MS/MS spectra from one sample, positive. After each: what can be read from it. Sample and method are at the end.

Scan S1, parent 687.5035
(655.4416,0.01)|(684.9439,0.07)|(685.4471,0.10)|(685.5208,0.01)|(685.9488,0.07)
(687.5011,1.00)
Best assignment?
Reads as inorganic or metal-containing ion. Confidence 0.80. RT = 22.3 min

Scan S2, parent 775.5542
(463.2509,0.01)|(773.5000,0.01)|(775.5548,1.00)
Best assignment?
Ion formula probably C40H80NaO12+. This ion alone may not settle the call. RT = 22.4 min

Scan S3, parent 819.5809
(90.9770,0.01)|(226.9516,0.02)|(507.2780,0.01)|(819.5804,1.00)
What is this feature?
Ion formula probably C42H84NaO13+. This ion alone may not settle the call. RT = 22.4 min

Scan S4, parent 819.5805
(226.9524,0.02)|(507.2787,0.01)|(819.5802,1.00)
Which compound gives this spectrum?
Ion formula probably C42H84NaO13+. This ion alone may not settle the call. RT = 22.5 min

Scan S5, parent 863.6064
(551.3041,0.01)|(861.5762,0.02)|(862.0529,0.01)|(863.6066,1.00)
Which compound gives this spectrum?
Ion formula probably C44H88NaO14+. This ion alone may not settle the call. RT = 22.5 min

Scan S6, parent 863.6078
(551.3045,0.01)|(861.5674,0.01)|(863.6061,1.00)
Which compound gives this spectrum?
Likely formula C44H88O14 ([M+Na]+, ion C44H88NaO14+). This ion alone may not settle the call. Confidence 0.82. RT = 22.5 min

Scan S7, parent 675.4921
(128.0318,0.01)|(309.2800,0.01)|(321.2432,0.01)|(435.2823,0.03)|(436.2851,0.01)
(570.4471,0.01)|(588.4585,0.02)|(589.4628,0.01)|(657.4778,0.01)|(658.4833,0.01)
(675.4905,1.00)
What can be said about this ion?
Fragment formulas: 588.4585 C34H63NNaO5+, 435.2823 C22H40N2NaO5+. [M+Na]+ of C37H68N2O7; a weak lead is CC(C)CCCCCCCC=CCCC(=O)OC(CCCCCCCCCCCC(C)C)CC(=O)NCC(=O)NC(CO)C(=O)O or something close to it. Class: Carboxylic acids and derivatives. Confidence 0.52. RT = 22.7 min.
Chance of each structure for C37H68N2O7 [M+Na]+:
CC(C)CCCCCCCC=CCCC(=O)OC(CCCCCCCCCCCC(C)C)CC(=O)NCC(=O)NC(CO)C(=O)O 0.38
CCCCCC=CCCCCCCCC(=O)OC(CCCCCCCC)CCCCCCCC(=O)NCC(=O)NC(CO)C(=O)O 0.13
CCCCCC=CCCCCCCCC(=O)OC(CCCCCCC)CCCCCCCCC(=O)NCC(=O)NC(CO)C(=O)O (in silico) 0.03
none of these 0.46

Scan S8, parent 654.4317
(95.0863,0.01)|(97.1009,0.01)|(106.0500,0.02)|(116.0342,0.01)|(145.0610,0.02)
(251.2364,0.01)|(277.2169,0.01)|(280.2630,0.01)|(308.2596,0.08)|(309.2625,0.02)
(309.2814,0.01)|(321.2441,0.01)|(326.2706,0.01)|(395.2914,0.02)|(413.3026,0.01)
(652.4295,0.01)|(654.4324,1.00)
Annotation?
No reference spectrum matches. No confident formula. Low-mass fragments fit 145.0610 C5H9N2O3+, 116.0342 C4H6NO3+, 106.0500 C3H8NO3+, 97.1009 C7H13+. RT = 22.9 min

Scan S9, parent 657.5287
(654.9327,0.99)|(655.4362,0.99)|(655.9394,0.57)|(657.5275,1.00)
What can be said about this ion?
Reads as inorganic or metal-containing ion. Confidence 0.80. RT = 22.9 min

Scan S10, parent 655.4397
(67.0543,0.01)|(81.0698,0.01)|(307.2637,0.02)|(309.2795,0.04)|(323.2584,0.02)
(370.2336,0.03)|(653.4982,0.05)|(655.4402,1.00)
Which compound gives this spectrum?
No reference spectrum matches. No confident formula. Low-mass fragments fit 81.0698 C6H9+, 67.0543 C5H7+. RT = 23.2 min

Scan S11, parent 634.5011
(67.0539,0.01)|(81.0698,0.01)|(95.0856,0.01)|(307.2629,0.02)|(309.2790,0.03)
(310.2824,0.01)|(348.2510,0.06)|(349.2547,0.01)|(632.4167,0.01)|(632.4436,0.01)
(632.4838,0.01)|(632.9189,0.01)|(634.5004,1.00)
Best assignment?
Reads as inorganic or metal-containing ion. A better scan would help confirm this. Confidence 0.78. RT = 23.2 min

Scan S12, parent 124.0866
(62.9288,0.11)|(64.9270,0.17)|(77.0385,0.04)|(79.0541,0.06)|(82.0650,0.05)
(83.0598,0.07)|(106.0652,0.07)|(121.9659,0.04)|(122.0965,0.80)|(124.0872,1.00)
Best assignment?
Main product ions: 83.0598 C4H7N2+, 82.0650 C5H8N+. Ion formula probably C6H10N3+. RT = 23.2 min

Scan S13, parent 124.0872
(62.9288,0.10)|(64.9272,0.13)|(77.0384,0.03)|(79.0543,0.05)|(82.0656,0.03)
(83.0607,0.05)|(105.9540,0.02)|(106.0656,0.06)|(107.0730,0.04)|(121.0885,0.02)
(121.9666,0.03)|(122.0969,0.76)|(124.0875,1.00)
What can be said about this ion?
Ion formula probably C6H10N3+. RT = 23.7 min

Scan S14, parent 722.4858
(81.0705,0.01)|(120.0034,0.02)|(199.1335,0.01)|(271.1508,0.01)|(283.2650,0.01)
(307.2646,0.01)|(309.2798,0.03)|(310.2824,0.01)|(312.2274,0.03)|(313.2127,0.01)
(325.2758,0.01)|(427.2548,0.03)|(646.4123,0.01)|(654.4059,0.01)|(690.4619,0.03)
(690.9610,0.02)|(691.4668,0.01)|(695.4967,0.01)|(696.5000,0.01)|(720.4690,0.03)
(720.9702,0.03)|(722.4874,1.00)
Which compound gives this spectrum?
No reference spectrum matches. No confident formula. Mass differences fit CH4O to 690.4619. Low-mass fragments fit 81.0705 C6H9+. RT = 24.1 min

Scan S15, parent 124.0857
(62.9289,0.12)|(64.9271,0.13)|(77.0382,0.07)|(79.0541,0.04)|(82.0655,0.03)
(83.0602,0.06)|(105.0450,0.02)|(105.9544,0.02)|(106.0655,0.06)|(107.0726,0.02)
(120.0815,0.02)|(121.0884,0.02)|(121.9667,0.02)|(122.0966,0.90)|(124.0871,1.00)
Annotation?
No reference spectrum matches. No confident formula. Low-mass fragments fit 83.0602 C4H7N2+, 77.0382 C6H5+. RT = 24.1 min

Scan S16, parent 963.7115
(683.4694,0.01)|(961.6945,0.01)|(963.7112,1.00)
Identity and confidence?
Ion formula probably C54H100NaO12+. A better scan would help confirm this. RT = 24.3 min

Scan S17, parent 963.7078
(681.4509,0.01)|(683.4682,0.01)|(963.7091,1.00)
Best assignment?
Ion formula probably C54H100NaO12+. A better scan would help confirm this. RT = 24.3 min

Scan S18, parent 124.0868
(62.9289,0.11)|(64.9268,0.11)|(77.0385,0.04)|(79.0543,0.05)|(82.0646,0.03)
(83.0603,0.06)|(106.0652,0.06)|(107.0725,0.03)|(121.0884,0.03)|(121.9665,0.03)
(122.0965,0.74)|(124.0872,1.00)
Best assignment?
Ion formula probably C6H10N3+. This spectrum alone may not be enough to confirm it. RT = 24.5 min

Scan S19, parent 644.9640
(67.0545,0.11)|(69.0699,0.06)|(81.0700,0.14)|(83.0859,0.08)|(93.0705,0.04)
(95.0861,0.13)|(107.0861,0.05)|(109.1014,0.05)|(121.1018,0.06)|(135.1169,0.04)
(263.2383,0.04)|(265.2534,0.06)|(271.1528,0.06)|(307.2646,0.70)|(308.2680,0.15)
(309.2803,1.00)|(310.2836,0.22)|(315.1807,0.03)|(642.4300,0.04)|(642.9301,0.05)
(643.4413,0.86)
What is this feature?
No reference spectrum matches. No confident formula. Low-mass fragments fit 121.1018 C9H13+, 95.0861 C7H11+, 83.0859 C6H11+, 81.0700 C6H9+, 67.0545 C5H7+. RT = 24.6 min

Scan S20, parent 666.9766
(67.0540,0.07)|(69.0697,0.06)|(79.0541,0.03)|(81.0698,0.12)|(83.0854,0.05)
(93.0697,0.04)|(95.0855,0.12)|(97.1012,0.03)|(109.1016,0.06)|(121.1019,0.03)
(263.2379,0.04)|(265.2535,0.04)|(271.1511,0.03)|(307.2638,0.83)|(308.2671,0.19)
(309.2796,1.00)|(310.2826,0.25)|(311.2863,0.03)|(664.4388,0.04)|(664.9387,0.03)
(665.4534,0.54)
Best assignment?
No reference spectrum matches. No confident formula. Low-mass fragments fit 109.1016 C8H13+, 95.0855 C7H11+, 81.0698 C6H9+, 69.0697 C5H9+, 67.0540 C5H7+. RT = 24.7 min

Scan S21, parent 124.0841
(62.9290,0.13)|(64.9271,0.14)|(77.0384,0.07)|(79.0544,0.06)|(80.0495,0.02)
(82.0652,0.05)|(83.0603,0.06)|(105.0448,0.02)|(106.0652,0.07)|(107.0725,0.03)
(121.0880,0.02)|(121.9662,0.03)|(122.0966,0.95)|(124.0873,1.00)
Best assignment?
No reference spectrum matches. No confident formula. RT = 24.8 min

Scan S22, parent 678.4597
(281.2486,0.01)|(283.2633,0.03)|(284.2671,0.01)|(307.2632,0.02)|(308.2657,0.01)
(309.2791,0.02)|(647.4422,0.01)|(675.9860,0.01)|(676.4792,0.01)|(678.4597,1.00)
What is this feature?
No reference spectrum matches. Formula candidates: C38H64NO9+ (score 0.11, explains 63%). RT = 24.8 min

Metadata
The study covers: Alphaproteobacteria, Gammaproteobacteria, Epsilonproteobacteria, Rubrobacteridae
Mass spectrometer: maXis
Preparation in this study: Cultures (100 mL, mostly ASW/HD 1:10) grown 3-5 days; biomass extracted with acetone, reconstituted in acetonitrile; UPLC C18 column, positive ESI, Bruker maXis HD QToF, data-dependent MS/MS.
Material: bacterial cells
Extract: acetone extract of biomass
Method: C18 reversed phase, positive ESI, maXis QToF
Title: A metabolomics toolbox to assess and compare the metabolic potential of unexplored recalcitrant bacteria
Tags: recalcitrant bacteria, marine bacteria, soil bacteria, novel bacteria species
